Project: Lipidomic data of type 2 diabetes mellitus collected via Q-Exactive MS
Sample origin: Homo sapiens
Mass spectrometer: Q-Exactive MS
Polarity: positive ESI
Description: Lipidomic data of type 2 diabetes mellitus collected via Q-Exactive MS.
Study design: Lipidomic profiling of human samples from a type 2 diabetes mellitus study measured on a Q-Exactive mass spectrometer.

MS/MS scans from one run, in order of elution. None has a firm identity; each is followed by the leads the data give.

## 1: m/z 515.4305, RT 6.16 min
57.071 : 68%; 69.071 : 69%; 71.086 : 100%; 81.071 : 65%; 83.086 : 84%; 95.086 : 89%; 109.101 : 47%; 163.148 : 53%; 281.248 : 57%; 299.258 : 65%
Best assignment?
Main product ions: 95.086 C7H11+, 83.086 C6H11+, 71.086 C5H11+. Ion formula probably C30H59O6+.

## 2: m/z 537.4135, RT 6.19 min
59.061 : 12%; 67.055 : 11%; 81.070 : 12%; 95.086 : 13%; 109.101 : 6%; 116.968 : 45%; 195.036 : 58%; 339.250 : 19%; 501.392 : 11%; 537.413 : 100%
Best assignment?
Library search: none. No formula scored well. Low-mass fragments fit 109.101 C8H13+, 95.086 C7H11+, 81.070 C6H9+, 59.061 C2H7N2+.

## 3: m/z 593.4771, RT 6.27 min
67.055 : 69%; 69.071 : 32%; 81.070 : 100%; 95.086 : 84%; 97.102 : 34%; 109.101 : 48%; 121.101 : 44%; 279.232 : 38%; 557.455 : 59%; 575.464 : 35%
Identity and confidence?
Peaks explained: 95.086 C7H11+, 81.070 C6H9+. Ion formula probably C36H65O6+.

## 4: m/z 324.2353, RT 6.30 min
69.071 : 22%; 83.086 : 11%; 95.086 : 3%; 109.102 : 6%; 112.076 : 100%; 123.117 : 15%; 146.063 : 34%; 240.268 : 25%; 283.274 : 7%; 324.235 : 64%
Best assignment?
Ion formula probably C19H34NOS+.

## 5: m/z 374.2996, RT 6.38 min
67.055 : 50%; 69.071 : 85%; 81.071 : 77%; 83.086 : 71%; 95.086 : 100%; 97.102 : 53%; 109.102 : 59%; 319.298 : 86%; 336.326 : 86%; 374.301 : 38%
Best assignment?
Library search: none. No formula scored well. Low-mass fragments fit 109.102 C8H13+, 97.102 C7H13+, 95.086 C7H11+, 83.086 C6H11+, 81.071 C6H9+, 67.055 C5H7+.

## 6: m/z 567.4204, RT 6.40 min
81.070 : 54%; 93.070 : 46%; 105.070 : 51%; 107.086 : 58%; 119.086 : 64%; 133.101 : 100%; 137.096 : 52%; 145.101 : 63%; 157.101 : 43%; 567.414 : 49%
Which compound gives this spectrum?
Assigned ions: 145.101 C11H13+, 137.096 C9H13O+, 133.101 C10H13+, 119.086 C9H11+, 107.086 C8H11+, 81.070 C6H9+. C40H55O2+; most likely C40H54O2 as [M+H]+. No structure assigned.
Ranked candidates for C40H54O2 [M+H]+: Diatoxanthin, CC(C#CC1=C(C)CC(O)CC1(C)C)=CC=CC(C)=CC=CC=C(C)C=CC=C(C)C=CC1=C(C)CC(O)CC1(C)C: 11%; other: 89%

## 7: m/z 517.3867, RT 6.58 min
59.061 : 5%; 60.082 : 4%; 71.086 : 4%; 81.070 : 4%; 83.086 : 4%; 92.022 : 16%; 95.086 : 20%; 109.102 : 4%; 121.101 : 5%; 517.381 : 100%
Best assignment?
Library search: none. No formula scored well. Low-mass fragments fit 121.101 C9H13+, 109.102 C8H13+, 95.086 C7H11+, 83.086 C6H11+, 81.070 C6H9+, 59.061 C2H7N2+.

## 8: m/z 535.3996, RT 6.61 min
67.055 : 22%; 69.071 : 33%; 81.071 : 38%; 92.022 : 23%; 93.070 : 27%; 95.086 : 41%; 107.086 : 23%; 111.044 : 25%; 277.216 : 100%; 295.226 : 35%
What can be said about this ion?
Ion formula probably C32H55O6+.

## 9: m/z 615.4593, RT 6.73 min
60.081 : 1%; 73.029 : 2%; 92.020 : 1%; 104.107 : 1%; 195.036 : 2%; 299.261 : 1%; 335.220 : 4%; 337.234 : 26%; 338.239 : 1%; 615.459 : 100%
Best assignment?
Peaks explained: 335.220 C18H32NaO4+, 73.029 C3H5O2+. Ion formula probably C36H64NaO6+.

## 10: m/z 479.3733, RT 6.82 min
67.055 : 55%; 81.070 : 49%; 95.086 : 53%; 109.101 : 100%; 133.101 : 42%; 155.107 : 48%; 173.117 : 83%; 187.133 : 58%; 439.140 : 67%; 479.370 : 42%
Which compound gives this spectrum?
Ion formula probably C29H51O5+.

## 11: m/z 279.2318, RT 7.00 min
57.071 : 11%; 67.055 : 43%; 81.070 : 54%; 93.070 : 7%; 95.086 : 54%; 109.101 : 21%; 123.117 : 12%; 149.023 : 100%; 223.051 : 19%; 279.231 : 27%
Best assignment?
Assigned ions: 95.086 C7H11+, 81.070 C6H9+. Composition C18H31O2+; not identified further.

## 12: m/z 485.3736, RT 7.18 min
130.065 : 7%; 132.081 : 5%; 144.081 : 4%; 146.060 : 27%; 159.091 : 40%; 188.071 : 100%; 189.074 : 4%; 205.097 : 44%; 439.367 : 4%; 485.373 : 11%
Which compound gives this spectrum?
Fragments: 205.097 C11H13N2O2+, 188.071 C11H10NO2+. [M+H]+ of C30H48N2O3; a weak lead is 3-(1H-indol-3-yl)-2-(nonadecanoylamino)propanoic acid, CCCCCCCCCCCCCCCCCCC(=O)NC(Cc1c[nH]c2ccccc12)C(=O)O or something close to it. This structure is predicted, not taken from a compound database. Class: Carboxylic acids and derivatives.
Ranked candidates for C30H48N2O3 [M+H]+: 3-(1H-indol-3-yl)-2-(nonadecanoylamino)propanoic acid, CCCCCCCCCCCCCCCCCCC(=O)NC(Cc1c[nH]c2ccccc12)C(=O)O (in silico): 82%; other: 18%

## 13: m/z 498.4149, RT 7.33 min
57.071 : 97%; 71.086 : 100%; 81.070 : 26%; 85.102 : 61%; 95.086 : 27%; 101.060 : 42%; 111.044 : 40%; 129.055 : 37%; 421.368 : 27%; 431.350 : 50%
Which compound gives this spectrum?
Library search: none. No formula scored well. Low-mass fragments fit 129.055 C6H9O3+, 111.044 C6H7O2+, 101.060 C5H9O2+, 95.086 C7H11+, 85.102 C6H13+, 81.070 C6H9+, 71.086 C5H11+.

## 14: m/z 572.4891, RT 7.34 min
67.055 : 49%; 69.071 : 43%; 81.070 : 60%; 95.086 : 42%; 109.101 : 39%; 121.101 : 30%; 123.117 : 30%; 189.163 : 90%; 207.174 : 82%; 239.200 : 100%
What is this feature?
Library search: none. No formula scored well. Low-mass fragments fit 121.101 C9H13+, 109.101 C8H13+, 95.086 C7H11+, 81.070 C6H9+, 69.071 C5H9+, 67.055 C5H7+.

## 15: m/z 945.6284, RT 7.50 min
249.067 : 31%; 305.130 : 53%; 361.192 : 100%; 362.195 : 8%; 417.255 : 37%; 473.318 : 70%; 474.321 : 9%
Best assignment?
Ion formula probably C58H91O6P2+. This ion alone may not settle the call.

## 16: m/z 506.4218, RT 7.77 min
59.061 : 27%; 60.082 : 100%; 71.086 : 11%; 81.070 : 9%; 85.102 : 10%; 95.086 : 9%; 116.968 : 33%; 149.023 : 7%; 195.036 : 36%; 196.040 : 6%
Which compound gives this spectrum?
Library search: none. No formula scored well. Low-mass fragments fit 149.023 C8H5O3+, 95.086 C7H11+, 85.102 C6H13+, 81.070 C6H9+, 71.086 C5H11+.

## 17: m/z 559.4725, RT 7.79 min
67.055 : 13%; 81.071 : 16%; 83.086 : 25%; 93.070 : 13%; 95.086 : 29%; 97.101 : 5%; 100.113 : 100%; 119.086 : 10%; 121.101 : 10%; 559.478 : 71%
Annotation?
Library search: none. No formula scored well. Low-mass fragments fit 121.101 C9H13+, 119.086 C9H11+, 100.113 C6H14N+, 95.086 C7H11+, 93.070 C7H9+, 83.086 C6H11+, 81.071 C6H9+, 67.055 C5H7+.

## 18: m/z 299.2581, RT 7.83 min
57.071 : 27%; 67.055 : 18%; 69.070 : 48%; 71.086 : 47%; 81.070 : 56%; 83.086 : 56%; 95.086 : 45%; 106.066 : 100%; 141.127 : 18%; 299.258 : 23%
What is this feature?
Assigned ions: 83.086 C6H11+, 81.070 C6H9+, 71.086 C5H11+, 69.070 C5H9+. Composition C18H35O3+; not identified further.
Ranked candidates: FA 18:1+1O, CCCCCCCCC1OC1CCCCCCCC(=O)O as [M+H]+: 25%; 9,10-Dihydroxystearic acid, CCCCCCCCC(O)C(O)CCCCCCCC(=O)O as [M+H-H2O]+: 5%; other: 70%

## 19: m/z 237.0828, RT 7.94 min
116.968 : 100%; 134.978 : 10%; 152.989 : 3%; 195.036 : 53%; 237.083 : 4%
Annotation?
Probably not a sample metabolite as such: calcium adduct ion, CaC8H21O3S+.

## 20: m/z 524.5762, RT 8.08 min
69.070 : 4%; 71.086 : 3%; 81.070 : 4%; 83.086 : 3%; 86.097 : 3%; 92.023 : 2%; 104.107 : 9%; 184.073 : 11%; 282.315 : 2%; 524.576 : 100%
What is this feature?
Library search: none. No formula scored well. Low-mass fragments fit 104.107 C5H14NO+, 86.097 C5H12N+, 83.086 C6H11+, 81.070 C6H9+, 71.086 C5H11+, 69.070 C5H9+.

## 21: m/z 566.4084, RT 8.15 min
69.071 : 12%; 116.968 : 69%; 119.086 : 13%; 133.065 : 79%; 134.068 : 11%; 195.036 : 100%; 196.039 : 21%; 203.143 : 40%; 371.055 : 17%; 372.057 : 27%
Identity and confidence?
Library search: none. No formula scored well. Low-mass fragments fit 133.065 C9H9O+, 119.086 C9H11+, 69.071 C5H9+.

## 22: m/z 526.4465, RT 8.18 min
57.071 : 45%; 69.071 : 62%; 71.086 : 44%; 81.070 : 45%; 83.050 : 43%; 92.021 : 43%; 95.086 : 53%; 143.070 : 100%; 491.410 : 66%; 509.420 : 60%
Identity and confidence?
Fragment formulas: 491.410 C31H55O4+, 143.070 C7H11O3+, 95.086 C7H11+, 81.070 C6H9+, 69.071 C5H9+, 57.071 C4H9+. C31H60NO5+; most likely C31H56O5 as [M+NH4]+. No structure assigned.

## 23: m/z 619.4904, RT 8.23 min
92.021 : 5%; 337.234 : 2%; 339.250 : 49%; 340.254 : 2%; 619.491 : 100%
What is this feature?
Ion formula probably C36H68NaO6+. This scan alone may not settle the call.

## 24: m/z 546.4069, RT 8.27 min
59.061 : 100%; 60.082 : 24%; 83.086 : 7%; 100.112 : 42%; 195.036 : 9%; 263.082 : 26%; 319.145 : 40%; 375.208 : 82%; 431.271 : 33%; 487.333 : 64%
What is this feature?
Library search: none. No formula scored well. Low-mass fragments fit 100.112 C6H14N+, 83.086 C6H11+.

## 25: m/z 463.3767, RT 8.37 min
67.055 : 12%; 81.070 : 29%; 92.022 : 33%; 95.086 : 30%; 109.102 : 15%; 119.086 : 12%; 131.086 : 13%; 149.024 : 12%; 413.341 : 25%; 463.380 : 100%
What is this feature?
Assigned ions: 109.102 C8H13+, 95.086 C7H11+, 81.070 C6H9+. Ion formula probably C29H51O4+.

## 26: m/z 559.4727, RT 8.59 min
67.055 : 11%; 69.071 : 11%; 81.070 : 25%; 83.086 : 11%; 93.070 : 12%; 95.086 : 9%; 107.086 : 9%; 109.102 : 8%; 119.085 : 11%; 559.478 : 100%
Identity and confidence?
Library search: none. Formula candidates: C36H63O4+, score 0.71. Top candidate: [M+H]+ of C36H62O4. Under C36H63O4+: fragments: 119.085 C9H11+, 93.070 C7H9+, 83.086 C6H11+, 81.070 C6H9+, 69.071 C5H9+, 67.055 C5H7+.

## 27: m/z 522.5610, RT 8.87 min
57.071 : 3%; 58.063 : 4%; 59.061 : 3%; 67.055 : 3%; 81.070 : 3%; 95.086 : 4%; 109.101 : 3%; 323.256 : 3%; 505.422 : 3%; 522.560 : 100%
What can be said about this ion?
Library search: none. No formula scored well. Low-mass fragments fit 109.101 C8H13+, 95.086 C7H11+, 81.070 C6H9+, 59.061 C2H7N2+.

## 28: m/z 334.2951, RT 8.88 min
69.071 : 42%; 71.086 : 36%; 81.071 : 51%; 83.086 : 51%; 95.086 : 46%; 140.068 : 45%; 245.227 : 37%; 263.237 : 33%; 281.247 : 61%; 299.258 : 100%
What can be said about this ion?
Assigned ions: 281.247 C18H33O2+, 245.227 C18H29+, 95.086 C7H11+, 83.086 C6H11+, 81.071 C6H9+, 69.071 C5H9+. Composition C18H40NO4+; not identified further. Class: Fatty Acyls.

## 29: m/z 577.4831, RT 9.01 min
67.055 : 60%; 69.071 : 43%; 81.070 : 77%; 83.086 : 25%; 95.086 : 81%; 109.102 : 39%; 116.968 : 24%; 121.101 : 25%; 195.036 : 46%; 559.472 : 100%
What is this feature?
Ion formula probably C36H65O5+. This spectrum alone may not be enough to confirm it.

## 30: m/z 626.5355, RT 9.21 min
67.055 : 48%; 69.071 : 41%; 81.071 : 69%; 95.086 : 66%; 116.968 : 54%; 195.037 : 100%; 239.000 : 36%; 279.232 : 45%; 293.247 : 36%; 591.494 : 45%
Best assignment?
Fragment formulas: 279.232 C18H31O2+, 95.086 C7H11+, 81.071 C6H9+, 67.055 C5H7+. C37H72NO6+; most likely C37H68O6 as [M+NH4]+. No structure assigned.
